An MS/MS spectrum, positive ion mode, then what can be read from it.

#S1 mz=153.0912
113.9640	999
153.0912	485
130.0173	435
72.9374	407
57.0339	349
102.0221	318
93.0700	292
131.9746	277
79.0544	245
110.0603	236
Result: Tentative composition C9H13O2+. Some main peaks are unassigned, so the spectrum may be mixed. Retention time: 117 s.

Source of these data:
Organism or sample type: Homo sapiens
Acquired on: Q Exactive
Study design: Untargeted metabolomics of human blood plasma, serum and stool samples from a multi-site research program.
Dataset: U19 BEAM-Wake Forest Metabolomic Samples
Keywords: Serum, Plasma, Fecal
